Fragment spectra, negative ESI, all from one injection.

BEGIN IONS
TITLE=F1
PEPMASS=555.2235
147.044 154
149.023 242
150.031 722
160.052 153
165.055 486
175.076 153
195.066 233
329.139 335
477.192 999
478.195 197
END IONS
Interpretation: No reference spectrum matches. Candidate ion formulas, none certain: C23H35N6O8S-, score 0.10. Low-mass fragments fit 150.031 C6H4N3O2-. Collision energy 27.5.

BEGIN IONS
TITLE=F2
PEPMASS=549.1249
133.029 206
298.048 146 C16H10O6-•
311.056 153 C17H11O6-
312.064 201 C17H12O6-•
313.071 144
339.051 221
369.061 687
399.072 634 C20H15O9- loss of C5H10O5
459.093 570 C22H19O11- loss of C3H6O3
549.125 999 C25H25O14- precursor
END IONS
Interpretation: Composition C25H25O14-; not identified further. Class: Flavonoids. Confidence 1.00. Collision energy 27.5.

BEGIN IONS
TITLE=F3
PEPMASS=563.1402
133.028 166
311.056 156 C17H11O6-
312.063 179
313.072 162 C17H13O6-
339.051 296 C18H11O7-
369.061 710
399.072 670 C20H15O9- loss of C6H12O5
459.093 355 C22H19O11- loss of C4H8O3
473.109 181 C23H21O11- loss of C3H6O3
563.140 999 C26H27O14- precursor
END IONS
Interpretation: Composition C26H27O14-; not identified further. Class: Flavonoids. Confidence 1.00. Collision energy 27.5.

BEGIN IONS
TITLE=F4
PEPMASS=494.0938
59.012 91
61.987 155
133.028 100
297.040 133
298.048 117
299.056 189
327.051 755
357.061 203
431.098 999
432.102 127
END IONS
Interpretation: Composition C21H20NO13-; not identified further. Collision energy 27.5.

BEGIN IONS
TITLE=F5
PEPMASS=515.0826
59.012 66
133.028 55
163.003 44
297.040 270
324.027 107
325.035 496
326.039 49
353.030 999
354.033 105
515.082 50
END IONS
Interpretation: Likely formula C24H20O13 ([M-H]-, ion C24H19O13-). Collision energy 27.5.

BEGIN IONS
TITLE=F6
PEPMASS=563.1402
133.028 65
312.063 78
339.051 130
369.061 410 C19H13O8- loss of C7H14O6
399.072 385 C20H15O9- loss of C6H12O5
429.082 78
441.083 76 C22H17O10- loss of C4H10O4
459.093 408 C22H19O11- loss of C4H8O3
473.108 113
563.140 999 C26H27O14- precursor
END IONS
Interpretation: Composition C26H27O14-; not identified further. Confidence 1.00. Collision energy 27.5.

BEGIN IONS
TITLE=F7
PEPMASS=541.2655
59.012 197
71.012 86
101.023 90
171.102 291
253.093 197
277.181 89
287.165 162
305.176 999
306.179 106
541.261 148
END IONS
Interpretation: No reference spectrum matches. Candidate ion formulas, none certain: C28H37N4O7-, score 0.11. Collision energy 27.5.

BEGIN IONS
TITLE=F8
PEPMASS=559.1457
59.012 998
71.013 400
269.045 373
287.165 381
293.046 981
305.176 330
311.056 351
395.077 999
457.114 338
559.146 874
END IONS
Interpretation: Composition C27H27O13-; not identified further. Collision energy 27.5.

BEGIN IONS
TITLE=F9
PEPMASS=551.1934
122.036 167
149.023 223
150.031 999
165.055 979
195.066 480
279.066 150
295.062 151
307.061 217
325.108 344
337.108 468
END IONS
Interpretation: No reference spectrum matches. Candidate ion formulas, none certain: C31H27N4O6-, score 0.21. Low-mass fragments fit 150.031 C6H4N3O2-, 122.036 C5H4N3O-. Collision energy 27.5.

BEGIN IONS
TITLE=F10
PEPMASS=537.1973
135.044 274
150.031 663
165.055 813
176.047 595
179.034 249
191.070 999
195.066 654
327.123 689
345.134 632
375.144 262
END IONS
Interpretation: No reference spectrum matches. No formula scored well. Low-mass fragments fit 150.031 C6H4N3O2-. Collision energy 27.5.

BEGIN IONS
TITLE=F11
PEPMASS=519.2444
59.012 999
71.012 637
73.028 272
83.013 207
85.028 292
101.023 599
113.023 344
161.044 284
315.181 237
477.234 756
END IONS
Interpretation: Tentative composition C24H39O12-. The call may need more than this one scan. Collision energy 27.5.

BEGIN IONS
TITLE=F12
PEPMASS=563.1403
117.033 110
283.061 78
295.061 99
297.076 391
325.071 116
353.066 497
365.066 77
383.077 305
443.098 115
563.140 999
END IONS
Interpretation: [M-H]- of C26H28O14: O=c1cc(-c2ccc(O)cc2)oc2c(C3OC(CO)C(O)C(O)C3O)c(O)c(C3OC(CO)C(O)C3O)c(O)c12, or an isomer much like it. Collision energy 27.5.

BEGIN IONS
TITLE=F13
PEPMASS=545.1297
283.061 123 C16H11O5-
297.077 183 C17H13O5-
323.055 130
353.066 350
369.061 191
383.077 208 C20H15O8- loss of C6H10O5
399.071 138
443.098 235 C22H19O10- loss of C4H6O3
459.093 308 C22H19O11- loss of C4H6O2
545.130 999 C26H25O13- precursor
END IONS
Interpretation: Likely formula C26H26O13 ([M-H]-, ion C26H25O13-). Class: Flavonoids. Confidence 0.99. Collision energy 27.5.

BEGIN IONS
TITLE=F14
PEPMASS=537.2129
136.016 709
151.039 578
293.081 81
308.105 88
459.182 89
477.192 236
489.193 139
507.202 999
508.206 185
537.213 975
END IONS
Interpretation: Composition C30H33O9-; not identified further. Collision energy 27.5.

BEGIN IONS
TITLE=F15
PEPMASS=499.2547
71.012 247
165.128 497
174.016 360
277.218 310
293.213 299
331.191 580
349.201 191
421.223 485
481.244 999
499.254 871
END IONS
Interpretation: Tentative composition C25H39O10-. Collision energy 27.5.

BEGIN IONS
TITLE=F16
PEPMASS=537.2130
323.092 358 C19H15O5-
337.108 93
338.115 205
350.116 121
351.123 106
477.192 134 C28H29O7- loss of C2H4O2
489.192 438 C29H29O7- loss of CH4O2
507.202 408 C29H31O8- loss of CH2O
519.202 999 C30H31O8- loss of H2O
520.205 193
END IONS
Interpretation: Tentative composition C30H33O9-. Confidence 0.59. Collision energy 27.5.

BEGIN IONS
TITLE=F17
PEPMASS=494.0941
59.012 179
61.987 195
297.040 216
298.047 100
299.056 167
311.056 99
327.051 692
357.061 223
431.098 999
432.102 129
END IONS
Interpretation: Composition C21H20NO13-; not identified further. Collision energy 27.5.

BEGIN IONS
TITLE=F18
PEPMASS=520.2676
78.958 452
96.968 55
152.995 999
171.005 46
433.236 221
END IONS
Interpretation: Tentative composition C24H43NO9P-. The call may need more than this one scan. Collision energy 27.5.

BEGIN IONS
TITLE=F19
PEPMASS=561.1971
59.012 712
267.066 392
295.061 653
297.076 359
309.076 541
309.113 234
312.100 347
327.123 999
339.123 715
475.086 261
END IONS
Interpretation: Likely formula C28H34O12 ([M-H]-, ion C28H33O12-). Collision energy 27.5.

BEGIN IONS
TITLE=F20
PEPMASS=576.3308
59.012 209
78.958 78
277.217 999 C18H29O2-
278.221 99
502.294 332 C25H45NO7P- loss of C3H6O2
503.297 55
END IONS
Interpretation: Likely formula C26H48NO7P ([M+CH3COO]-, ion C28H51NO9P-). Class: Glycerophospholipids. Confidence 0.85. Collision energy 27.5.

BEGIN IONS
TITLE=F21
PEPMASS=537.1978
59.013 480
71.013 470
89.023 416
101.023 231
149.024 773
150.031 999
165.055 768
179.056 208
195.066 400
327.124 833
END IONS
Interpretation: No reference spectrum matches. No formula scored well. Low-mass fragments fit 150.031 C6H4N3O2-. Collision energy 27.5.

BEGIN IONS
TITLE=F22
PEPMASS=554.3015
78.958 60
279.233 999 C18H31O2-
280.236 98
504.310 308
505.312 46
END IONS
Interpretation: Probably LPC 18:2, C26H50NO7P, as [M+Cl]-. Confidence 0.71. Collision energy 27.5.

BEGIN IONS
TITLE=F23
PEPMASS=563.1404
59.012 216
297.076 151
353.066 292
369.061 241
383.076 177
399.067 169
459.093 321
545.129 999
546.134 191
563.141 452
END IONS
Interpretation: Composition C26H27O14-; not identified further. Collision energy 27.5.

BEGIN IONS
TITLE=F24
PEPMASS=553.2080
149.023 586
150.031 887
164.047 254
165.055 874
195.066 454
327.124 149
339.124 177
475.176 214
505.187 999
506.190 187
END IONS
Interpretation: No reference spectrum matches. No formula scored well. Low-mass fragments fit 150.031 C6H4N3O2-. Collision energy 27.5.

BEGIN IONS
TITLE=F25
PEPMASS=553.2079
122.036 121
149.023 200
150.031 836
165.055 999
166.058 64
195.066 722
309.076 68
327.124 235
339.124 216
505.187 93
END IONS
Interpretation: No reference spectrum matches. No formula scored well. Low-mass fragments fit 150.031 C6H4N3O2-, 122.036 C5H4N3O-. Collision energy 27.5.

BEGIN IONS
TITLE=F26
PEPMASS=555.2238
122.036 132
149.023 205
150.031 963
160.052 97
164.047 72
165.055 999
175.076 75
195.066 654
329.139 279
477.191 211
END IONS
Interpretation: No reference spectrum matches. Candidate ion formulas, none certain: C23H35N6O8S-, score 0.11. Low-mass fragments fit 150.031 C6H4N3O2-, 122.036 C5H4N3O-. Collision energy 27.5.

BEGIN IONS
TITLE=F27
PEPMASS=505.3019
59.013 133
71.012 159
75.007 194
85.028 199
99.008 82
113.023 234
249.061 185 C9H13O8-
255.233 999 C16H31O2-
256.237 100
505.302 896 C25H45O10- precursor
END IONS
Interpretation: Tentative composition C25H45O10-. The call may need more than this one scan. Confidence 0.57. Collision energy 27.5.

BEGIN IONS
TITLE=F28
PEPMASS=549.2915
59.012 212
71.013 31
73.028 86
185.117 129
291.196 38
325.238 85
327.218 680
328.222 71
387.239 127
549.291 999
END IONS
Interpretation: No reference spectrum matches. Candidate ion formulas, none certain: C27H41N4O8-, score 0.10. Collision energy 27.5.

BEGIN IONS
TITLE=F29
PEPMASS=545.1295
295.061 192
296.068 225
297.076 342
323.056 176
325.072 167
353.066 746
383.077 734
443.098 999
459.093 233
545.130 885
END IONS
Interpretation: Likely formula C26H26O13 ([M-H]-, ion C26H25O13-). Collision energy 27.5.

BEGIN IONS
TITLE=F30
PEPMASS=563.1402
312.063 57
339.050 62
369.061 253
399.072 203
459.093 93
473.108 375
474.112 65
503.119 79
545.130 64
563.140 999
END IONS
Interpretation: Composition C26H27O14-; not identified further. Collision energy 27.5.

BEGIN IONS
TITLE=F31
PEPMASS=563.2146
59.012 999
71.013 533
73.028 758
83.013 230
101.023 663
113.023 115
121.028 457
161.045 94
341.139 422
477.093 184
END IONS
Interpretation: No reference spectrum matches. Candidate ion formulas, none certain: C29H31N4O8-, score 0.13. Collision energy 27.5.

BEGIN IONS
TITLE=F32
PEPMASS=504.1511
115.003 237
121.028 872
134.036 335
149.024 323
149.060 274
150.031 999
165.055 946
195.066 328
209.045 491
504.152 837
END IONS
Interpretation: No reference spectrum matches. No formula scored well. Low-mass fragments fit 150.031 C6H4N3O2-. Collision energy 27.5.

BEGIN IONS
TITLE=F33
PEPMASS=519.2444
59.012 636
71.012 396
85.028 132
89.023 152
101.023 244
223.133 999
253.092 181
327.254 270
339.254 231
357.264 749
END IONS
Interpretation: Tentative composition C24H39O12-. The call may need more than this one scan. Collision energy 27.5.

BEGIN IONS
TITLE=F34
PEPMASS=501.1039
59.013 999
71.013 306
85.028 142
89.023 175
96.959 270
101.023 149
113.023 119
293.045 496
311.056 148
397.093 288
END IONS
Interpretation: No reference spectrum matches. No formula scored well. Collision energy 27.5.

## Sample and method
Study organism: Passiflora edulis
Mass spectrometer: Q Exactive
Study: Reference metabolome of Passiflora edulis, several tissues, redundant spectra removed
